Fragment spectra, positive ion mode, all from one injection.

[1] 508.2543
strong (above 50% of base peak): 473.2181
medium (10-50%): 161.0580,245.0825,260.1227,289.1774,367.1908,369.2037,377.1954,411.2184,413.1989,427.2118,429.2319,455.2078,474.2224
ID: Ion formula probably C26H38NO9+. Elutes at 183 s.

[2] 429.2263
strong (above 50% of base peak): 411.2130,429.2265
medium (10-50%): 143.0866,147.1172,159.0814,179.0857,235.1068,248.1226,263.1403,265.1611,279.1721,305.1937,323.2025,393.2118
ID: Ion formula probably C25H33O6+. This scan alone may not settle the call. Elutes at 183 s.

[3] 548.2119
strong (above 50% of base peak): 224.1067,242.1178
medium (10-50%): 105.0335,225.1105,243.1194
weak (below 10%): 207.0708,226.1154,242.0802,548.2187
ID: Ion formula probably C27H34NO11+. This scan alone may not settle the call. Elutes at 186 s.
Peak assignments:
- 105.0335 C7H5O+
- 224.1067 C15H14NO+
- 242.1178 C15H16NO2+
- 548.2187 C27H34NO11+ precursor

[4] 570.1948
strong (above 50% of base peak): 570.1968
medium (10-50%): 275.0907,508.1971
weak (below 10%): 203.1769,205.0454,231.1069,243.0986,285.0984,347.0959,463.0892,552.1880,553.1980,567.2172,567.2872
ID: Ion formula probably C27H33NNaO11+. Another ion of the same compound would help confirm this. Elutes at 186 s.

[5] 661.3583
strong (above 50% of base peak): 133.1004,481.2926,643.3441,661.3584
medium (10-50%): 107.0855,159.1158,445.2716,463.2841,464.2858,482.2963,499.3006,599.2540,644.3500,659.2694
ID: Ion formula probably C36H53O11+. This scan alone may not settle the call. Elutes at 187 s.

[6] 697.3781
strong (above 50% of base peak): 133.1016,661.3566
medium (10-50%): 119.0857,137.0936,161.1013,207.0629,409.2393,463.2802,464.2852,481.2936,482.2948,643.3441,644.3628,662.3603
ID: Ion formula probably C36H57O13+. This scan alone may not settle the call. Elutes at 187 s.

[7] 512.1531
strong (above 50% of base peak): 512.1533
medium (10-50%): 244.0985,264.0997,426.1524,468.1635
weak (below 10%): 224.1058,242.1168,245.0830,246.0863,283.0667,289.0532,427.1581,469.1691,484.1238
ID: Ion C24H27NNaO10+, likely [M+Na]+ of C24H27NO10; structure open. Elutes at 187 s.
Peak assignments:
- 224.1058 C13H15NNaO+
- 245.0830 C17H11NO+•
- 246.0863 C12H15NaO4+•
- 264.0997 C15H15NNaO2+
- 283.0667 C9H15O10+
- 289.0532 C9H14NaO9+
- 426.1524 C21H25NNaO7+ (C3H2O3 lost)
- 468.1635 C23H27NNaO8+ (CO2 lost)
- 484.1238 C22H23NNaO10+ (C2H4 lost)
- 512.1533 C24H27NNaO10+ precursor

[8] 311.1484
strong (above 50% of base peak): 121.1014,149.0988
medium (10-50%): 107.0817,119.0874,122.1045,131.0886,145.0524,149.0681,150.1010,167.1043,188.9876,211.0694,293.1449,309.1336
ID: Ion formula C16H23O6+; adduct and structure open. This scan alone may not settle the call. Much of the strong signal is not assigned to this ion. Elutes at 188 s.

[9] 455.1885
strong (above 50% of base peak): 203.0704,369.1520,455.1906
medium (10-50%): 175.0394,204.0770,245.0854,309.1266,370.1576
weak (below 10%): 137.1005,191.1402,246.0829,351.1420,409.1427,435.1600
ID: Ion C20H32NaO10+, likely [M+Na]+ of C20H32O10; structure open. This scan alone may not settle the call. Elutes at 188 s.
Peak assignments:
- 175.0394 C10H7O3+
- 191.1402 C11H20NaO+
- 203.0704 C12H11O3+
- 351.1420 C16H24NaO7+
- 369.1520 C16H26NaO8+ (C4H6O2 lost)
- 455.1906 C20H32NaO10+ precursor

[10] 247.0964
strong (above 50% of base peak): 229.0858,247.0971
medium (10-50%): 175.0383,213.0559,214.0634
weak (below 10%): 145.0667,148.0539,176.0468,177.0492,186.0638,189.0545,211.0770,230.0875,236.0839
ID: Tentatively Marmesin, CC(C)(O)C1Cc2cc3ccc(=O)oc3cc2O1 (C14H14O4, [M+H]+). Class: Coumarins and derivatives. Elutes at 189 s.
Candidates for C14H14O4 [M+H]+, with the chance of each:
- Marmesin, CC(C)(O)C1Cc2cc3ccc(=O)oc3cc2O1, p=0.64
- Aegelinol, CC1(C)Oc2cc3oc(=O)ccc3cc2CC1O, p=0.09
- CC(C)(O)C1COc2cc3oc(=O)ccc3cc21, p=0.03
- not listed, p=0.24
Peak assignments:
- 175.0383 C10H7O3+ (C4H8O lost)
- 213.0559 C13H9O3+ (CH6O lost)
- 214.0634 C13H10O3+•
- 229.0858 C14H13O3+ (H2O lost)
- 247.0971 C14H15O4+ precursor

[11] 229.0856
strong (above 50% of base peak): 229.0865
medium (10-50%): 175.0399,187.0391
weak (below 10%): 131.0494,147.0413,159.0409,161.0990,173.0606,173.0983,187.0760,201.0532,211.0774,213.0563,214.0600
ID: Ion C14H13O3+, likely [M+H]+ of C14H12O3; structure open. Class: Coumarins and derivatives. This scan alone may not settle the call. Elutes at 190 s.
Candidates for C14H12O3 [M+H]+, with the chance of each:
- Seselin, CC1(C)C=Cc2c(ccc3ccc(=O)oc23)O1, p=0.08
- angenomalin, C=C(C)C1Cc2c(ccc3ccc(=O)oc23)O1, p=0.07
- not listed, p=0.85
Peak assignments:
- 131.0494 C9H7O+ (C5H6O2 lost)
- 173.0606 C11H9O2+ (C3H4O lost)
- 175.0399 C10H7O3+ (C4H6 lost)
- 187.0391 C11H7O3+ (C3H6 lost)
- 187.0760 C12H11O2+ (C2H2O lost)
- 229.0865 C14H13O3+ precursor

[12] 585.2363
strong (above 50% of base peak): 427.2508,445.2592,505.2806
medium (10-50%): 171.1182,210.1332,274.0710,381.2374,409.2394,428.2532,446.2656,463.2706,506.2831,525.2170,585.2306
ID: Ion formula probably C26H42NaO11S+. This scan alone may not settle the call. Elutes at 191 s.

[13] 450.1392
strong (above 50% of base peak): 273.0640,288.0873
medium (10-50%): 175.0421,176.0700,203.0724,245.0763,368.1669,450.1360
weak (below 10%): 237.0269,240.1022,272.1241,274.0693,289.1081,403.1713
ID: Ion formula probably C21H24NO10+. Elutes at 193 s.
Peak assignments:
- 176.0700 C10H10NO2+
- 203.0724 C15H9N+•
- 240.1022 C15H14NO2+
- 273.0640 C14H11NO5+•
- 288.0873 C15H14NO5+
- 289.1081 C16H17O5+
- 450.1360 C21H24NO10+ precursor

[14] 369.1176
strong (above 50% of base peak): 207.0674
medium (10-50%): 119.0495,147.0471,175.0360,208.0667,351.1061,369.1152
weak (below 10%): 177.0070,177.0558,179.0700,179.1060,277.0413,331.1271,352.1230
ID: Ion C17H21O9+, likely [M+H]+ of C17H20O9; structure open. Much of the strong signal is not assigned to this ion. Elutes at 195 s.

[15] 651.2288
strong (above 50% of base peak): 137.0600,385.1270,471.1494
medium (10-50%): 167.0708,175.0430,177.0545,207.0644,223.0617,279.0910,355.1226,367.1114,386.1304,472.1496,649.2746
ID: Fragments with one fitting formula: 167.0708 C9H11O3+, 137.0600 C8H9O2+. No formula scored well. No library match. Elutes at 196 s.

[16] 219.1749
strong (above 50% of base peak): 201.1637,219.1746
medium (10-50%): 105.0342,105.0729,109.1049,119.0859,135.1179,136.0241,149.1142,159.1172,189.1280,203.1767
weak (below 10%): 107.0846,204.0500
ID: Ion formula C15H23O+; adduct and structure open. Elutes at 197 s.

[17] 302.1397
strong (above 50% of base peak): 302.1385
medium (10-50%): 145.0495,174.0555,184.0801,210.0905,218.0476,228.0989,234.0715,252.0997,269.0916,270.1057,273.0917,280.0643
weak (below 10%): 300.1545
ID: Ion formula probably C17H20NO4+. This scan alone may not settle the call. Elutes at 197 s.

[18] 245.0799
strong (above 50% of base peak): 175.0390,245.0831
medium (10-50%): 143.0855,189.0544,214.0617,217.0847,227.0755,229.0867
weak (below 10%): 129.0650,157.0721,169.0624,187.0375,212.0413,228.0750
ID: Neutral losses: CO to 217.0847. Fragments with one fitting formula: 143.0855 C11H11+. No formula scored well. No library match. Elutes at 197 s.

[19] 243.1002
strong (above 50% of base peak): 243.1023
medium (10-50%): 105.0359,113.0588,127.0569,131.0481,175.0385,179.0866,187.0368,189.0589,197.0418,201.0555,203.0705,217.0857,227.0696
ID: Neutral losses: C4H8 to 187.0368, C5H8 to 175.0385. No formula scored well. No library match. Elutes at 197 s.

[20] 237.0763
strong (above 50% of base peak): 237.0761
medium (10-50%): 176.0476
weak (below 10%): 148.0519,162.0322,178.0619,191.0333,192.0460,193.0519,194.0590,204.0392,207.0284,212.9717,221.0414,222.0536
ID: Ion C12H13O5+, likely [M+H]+ of C12H12O5; structure open. This scan alone may not settle the call. Elutes at 199 s.
Candidates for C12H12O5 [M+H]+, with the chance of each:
- 6,7,8-trimethoxychromen-2-one, COc1cc2ccc(=O)oc2c(OC)c1OC, p=0.09
- 5,7,8-Trimethoxycoumarin, COc1cc(OC)c2ccc(=O)oc2c1OC, p=0.07
- 2,7,8-trimethoxychromen-4-one, COc1cc(=O)c2ccc(OC)c(OC)c2o1, p=0.06
- 5,6,7-Trimethoxycoumarin, COc1cc2oc(=O)ccc2c(OC)c1OC, p=0.03
- not listed, p=0.75
Peak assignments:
- 148.0519 C9H8O2+•
- 162.0322 C9H6O3+•
- 176.0476 C10H8O3+•
- 178.0619 C10H10O3+•
- 191.0333 C10H7O4+ (C2H6O lost)
- 207.0284 C10H7O5+ (C2H6 lost)
- 237.0761 C12H13O5+ precursor

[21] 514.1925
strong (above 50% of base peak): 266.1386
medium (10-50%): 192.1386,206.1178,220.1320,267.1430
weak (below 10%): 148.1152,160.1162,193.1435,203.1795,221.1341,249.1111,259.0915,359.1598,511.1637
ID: Ion formula probably C23H32NO12+. Another ion of the same compound would help confirm this. Elutes at 199 s.
Peak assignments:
- 192.1386 C12H18NO+
- 203.1795 C15H23+
- 206.1178 C12H16NO2+
- 266.1386 C14H20NO4+

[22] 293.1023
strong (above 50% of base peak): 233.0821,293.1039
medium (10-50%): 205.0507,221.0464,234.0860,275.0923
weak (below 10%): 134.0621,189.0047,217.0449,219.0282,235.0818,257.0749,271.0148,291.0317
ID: Ion C15H17O6+, likely [M+H]+ of C15H16O6; structure open. Elutes at 200 s.
Candidates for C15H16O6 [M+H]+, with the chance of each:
- Grandmarin, COc1cc2c(c3oc(=O)ccc13)C(O)C(O)C(C)(C)O2, p=0.19
- not listed, p=0.81
Peak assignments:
- 205.0507 C11H9O4+ (C4H8O2 lost)
- 219.0282 C11H7O5+ (C4H10O lost)
- 233.0821 C13H13O4+ (C2H4O2 lost)
- 275.0923 C15H15O5+ (H2O lost)
- 293.1039 C15H17O6+ precursor

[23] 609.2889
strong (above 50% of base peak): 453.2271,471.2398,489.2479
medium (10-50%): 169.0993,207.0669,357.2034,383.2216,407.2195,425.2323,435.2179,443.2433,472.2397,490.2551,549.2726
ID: Ion formula probably C31H45O12+. Elutes at 201 s.

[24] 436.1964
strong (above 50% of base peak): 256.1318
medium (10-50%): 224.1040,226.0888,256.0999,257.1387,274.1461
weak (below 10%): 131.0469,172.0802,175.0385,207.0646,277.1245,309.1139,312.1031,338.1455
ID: Ion formula probably C22H30NO8+. Elutes at 205 s.
Peak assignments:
- 175.0385 C10H7O3+
- 207.0646 C11H11O4+
- 224.1040 C12H16O4+•
- 256.1318 C13H20O5+•
- 257.1387 C13H21O5+

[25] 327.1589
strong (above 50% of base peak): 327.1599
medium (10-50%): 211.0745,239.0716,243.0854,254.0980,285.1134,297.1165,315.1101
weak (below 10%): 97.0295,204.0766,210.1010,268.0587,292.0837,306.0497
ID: Ion C20H23O4+, likely [M+H]+ of C20H22O4; structure open. Elutes at 205 s.

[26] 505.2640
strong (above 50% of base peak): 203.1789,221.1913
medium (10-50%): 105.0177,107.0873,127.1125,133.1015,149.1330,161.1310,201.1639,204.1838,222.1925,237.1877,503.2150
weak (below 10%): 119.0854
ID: Ion formula probably C24H41O11+. Elutes at 206 s.

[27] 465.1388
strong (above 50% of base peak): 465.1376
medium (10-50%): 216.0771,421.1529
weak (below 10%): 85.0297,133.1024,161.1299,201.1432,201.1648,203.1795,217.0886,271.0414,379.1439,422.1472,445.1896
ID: Ion formula probably C20H26NaO11+. This scan alone may not settle the call. Elutes at 206 s.

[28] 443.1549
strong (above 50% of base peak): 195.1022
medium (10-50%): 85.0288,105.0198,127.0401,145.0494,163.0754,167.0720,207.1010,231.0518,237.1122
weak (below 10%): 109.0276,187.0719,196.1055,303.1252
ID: Ion C20H27O11+, likely [M+H]+ of C20H26O11; structure open. Elutes at 206 s.
Peak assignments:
- 85.0288 C4H5O2+
- 109.0276 C6H5O2+
- 127.0401 C6H7O3+
- 145.0494 C6H9O4+
- 163.0754 C10H11O2+
- 195.1022 C11H15O3+
- 207.1010 C12H15O3+
- 237.1122 C13H17O4+

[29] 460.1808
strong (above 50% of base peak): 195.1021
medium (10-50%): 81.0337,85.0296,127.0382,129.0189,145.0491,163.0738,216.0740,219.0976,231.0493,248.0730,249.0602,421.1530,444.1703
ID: Ion formula probably C20H30NO11+. Elutes at 206 s.
Peak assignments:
- 81.0337 C5H5O+
- 127.0382 C6H7O3+
- 129.0189 C5H5O4+
- 145.0491 C6H9O4+
- 195.1021 C11H15O3+
- 231.0493 C9H11O7+
- 249.0602 C9H13O8+

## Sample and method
Species: Citrus sinensis
Mass spectrometer: maXis 4G
Preparation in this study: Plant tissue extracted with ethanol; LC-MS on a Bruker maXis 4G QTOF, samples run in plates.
Run details: strain: Valencia; hlb disease rating: 5; genotype: rootstock: Swingle; material: Leaf
Project: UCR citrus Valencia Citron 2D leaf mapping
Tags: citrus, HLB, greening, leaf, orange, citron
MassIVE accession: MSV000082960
